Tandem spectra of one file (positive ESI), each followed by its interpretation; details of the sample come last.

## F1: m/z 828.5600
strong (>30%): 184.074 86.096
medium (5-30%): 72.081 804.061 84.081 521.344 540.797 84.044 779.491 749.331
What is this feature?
Small ions: 86.096 C5H12N+, 84.081 C5H10N+, 84.044 C4H6NO+, 72.081 C4H10N+. Formula: undetermined. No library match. tR 6.8 min.

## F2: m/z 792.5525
strong (>30%): 184.073 [C5H15NO4P+]
medium (5-30%): 651.533 95.085 [C7H11+] 91.054 [C7H7+] 57.070 [C4H9+] 71.086 [C5H11+] 67.055 [C5H7+] 93.070 [C7H9+] 81.070 [C6H9+] 79.054 [C6H7+]
Identity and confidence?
Best ion formula, uncertain: C45H79NO8P+. Likely class: Glycerophospholipids. (p = 0.85). tR 8.2 min.

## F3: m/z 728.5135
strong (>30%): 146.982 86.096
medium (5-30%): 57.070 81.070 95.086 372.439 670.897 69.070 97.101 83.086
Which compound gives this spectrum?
Small ions: 97.101 C7H13+, 95.086 C7H11+, 86.096 C5H12N+, 83.086 C6H11+, 81.070 C6H9+, 69.070 C5H9+, 57.070 C4H9+. Commonly read as 86.096 (leucine or isoleucine immonium), though other structures fit. Formula: undetermined. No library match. tR 8.7 min.

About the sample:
Source: Mus musculus
Instrument: Q Exactive
Study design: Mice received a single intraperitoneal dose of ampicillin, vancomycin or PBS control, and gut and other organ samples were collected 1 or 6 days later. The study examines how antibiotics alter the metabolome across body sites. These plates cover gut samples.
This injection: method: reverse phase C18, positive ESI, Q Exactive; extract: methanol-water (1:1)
Dataset: ABX 3D Mouse Plates 1-16
MassIVE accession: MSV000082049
